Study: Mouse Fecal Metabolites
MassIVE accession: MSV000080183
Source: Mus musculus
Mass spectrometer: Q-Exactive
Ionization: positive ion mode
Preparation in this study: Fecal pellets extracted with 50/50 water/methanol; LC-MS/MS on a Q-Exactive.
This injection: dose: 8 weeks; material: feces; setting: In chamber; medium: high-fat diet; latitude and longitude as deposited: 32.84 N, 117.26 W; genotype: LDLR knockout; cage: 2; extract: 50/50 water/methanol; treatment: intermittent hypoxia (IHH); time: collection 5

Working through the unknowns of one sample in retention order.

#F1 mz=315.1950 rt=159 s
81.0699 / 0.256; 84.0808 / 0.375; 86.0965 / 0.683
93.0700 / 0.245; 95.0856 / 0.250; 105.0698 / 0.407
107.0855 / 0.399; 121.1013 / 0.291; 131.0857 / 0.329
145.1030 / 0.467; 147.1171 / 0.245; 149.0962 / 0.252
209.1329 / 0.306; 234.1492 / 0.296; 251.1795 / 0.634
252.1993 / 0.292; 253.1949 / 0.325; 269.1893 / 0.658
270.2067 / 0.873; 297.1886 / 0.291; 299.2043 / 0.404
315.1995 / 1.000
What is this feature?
Precursor loses CH2O2 to 269.1893, CH2O2 + H2O to 251.1795. Low-mass fragments fit 147.1171 C11H15+, 131.0857 C10H11+, 121.1013 C9H13+, 107.0855 C8H11+, 105.0698 C8H9+, 95.0856 C7H11+, 93.0700 C7H9+, 86.0965 C5H12N+, 84.0808 C5H10N+, 81.0699 C6H9+. Possible markers: 86.0965 (leucine or isoleucine immonium), 84.0808 (lysine or pipecolate immonium).

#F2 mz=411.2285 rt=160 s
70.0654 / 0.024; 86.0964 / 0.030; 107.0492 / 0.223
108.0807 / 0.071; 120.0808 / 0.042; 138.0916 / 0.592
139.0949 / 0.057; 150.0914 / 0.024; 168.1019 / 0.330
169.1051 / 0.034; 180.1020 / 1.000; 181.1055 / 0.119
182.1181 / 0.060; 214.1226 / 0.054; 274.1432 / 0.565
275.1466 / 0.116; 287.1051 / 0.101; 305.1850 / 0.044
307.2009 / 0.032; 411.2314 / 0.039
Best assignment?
Ion C24H31N2O4+, likely [M+H]+ of C24H30N2O4; structure open.
Peak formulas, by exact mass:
  107.0492 = C7H7O+
  108.0807 = C7H10N+
  120.0808 = C8H10N+
  138.0916 = C8H12NO+
  168.1019 = C9H14NO2+
  180.1020 = C10H14NO2+
  182.1181 = C10H16NO2+
  214.1226 = C14H16NO+
  274.1432 = C16H20NO3+
  305.1850 = C17H25N2O3+
  411.2314 = C24H31N2O4+ precursor

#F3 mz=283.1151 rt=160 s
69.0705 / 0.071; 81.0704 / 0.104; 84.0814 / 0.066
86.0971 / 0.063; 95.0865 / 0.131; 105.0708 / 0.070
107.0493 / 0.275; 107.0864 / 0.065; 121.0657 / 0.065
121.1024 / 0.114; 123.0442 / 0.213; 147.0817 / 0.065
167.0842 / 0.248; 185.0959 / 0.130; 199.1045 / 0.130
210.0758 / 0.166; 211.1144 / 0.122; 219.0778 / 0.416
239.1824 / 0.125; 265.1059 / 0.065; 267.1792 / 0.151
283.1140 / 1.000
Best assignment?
Precursor loses H2O to 265.1059. Low-mass fragments fit 121.0657 C8H9O+, 107.0864 C8H11+, 105.0708 C8H9+, 95.0865 C7H11+, 81.0704 C6H9+, 69.0705 C5H9+.

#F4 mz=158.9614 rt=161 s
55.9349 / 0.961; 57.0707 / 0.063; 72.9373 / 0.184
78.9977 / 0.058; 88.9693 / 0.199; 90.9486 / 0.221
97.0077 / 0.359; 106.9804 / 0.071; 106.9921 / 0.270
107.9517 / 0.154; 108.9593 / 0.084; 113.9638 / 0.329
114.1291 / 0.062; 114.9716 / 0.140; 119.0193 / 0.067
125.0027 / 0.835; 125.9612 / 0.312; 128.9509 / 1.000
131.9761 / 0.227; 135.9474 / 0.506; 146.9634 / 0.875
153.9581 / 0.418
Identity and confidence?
Reads as inorganic or metal-containing ion.

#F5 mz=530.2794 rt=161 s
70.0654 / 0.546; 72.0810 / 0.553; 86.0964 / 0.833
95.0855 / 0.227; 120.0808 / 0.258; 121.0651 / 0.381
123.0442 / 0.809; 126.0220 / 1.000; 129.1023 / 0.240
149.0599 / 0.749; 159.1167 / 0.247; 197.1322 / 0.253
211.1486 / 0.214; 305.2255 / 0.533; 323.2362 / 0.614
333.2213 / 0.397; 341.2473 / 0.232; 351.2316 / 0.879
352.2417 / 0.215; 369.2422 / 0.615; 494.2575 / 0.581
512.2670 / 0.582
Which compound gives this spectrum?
Ion C26H44NO8S+, likely [M+H]+ of C26H43NO8S; structure open. Likely class: Steroids and steroid derivatives. A better scan would help confirm this.
Ranked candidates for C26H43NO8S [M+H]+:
  CC(C=CC(=O)NCCS(=O)(=O)O)C1CCC2C3C(O)C(O)C4CC(O)CCC4(C)C3CC(O)C12C 0.13
  CC(CCC(=O)NCCS(=O)(=O)O)C1CCC2C3C(O)CC4CC(O)CCC4(C)C3C(O)C(=O)C12C (in silico) 0.04
  other 0.83
Peak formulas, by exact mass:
  70.0654 = C4H8N+
  72.0810 = C4H10N+
  86.0964 = C5H12N+
  95.0855 = C7H11+
  120.0808 = C8H10N+
  121.0651 = C8H9O+
  123.0442 = C7H7O2+
  126.0220 = C2H8NO3S+
  149.0599 = C9H9O2+
  159.1167 = C12H15+
  197.1322 = C15H17+
  211.1486 = C16H19+
  305.2255 = C23H29+
  323.2362 = C23H31O+
  333.2213 = C24H29O+
  341.2473 = C23H33O2+
  351.2316 = C24H31O2+
  369.2422 = C24H33O3+
  494.2575 = C26H40NO6S+ (2 H2O lost)
  512.2670 = C26H42NO7S+ (H2O lost)

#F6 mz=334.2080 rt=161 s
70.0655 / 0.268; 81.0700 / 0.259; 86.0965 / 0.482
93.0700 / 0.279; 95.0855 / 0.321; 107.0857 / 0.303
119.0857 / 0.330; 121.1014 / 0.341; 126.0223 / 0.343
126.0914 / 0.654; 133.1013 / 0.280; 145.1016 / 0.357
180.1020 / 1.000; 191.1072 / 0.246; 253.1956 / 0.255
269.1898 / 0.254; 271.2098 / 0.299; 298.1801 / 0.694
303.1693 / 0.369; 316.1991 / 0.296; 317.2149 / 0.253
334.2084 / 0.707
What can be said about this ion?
Precursor loses H2O to 316.1991. Low-mass fragments fit 133.1013 C10H13+, 121.1014 C9H13+, 119.0857 C9H11+, 107.0857 C8H11+, 95.0855 C7H11+, 93.0700 C7H9+, 86.0965 C5H12N+, 81.0700 C6H9+, 70.0655 C4H8N+. Possible markers: 86.0965 (leucine or isoleucine immonium), 70.0655 (proline immonium).

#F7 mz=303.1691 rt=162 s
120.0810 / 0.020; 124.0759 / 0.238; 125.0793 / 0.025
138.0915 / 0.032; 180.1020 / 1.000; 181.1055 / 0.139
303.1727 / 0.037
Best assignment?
Ion formula probably C17H23N2O3+.
Peak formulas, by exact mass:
  124.0759 = C7H10NO+
  180.1020 = C10H14NO2+
  303.1727 = C17H23N2O3+ precursor

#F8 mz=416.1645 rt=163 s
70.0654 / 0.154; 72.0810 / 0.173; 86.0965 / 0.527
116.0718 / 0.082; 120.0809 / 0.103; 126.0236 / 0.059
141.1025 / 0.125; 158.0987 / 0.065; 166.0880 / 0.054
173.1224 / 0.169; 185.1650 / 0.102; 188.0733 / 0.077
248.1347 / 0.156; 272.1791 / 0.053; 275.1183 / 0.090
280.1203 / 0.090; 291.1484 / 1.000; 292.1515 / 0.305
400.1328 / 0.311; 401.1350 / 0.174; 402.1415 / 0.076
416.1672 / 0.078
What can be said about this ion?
Low-mass fragments fit 120.0809 C8H10N+, 86.0965 C5H12N+, 72.0810 C4H10N+, 70.0654 C4H8N+. Possible markers: 86.0965 (leucine or isoleucine immonium), 70.0654 (proline immonium).
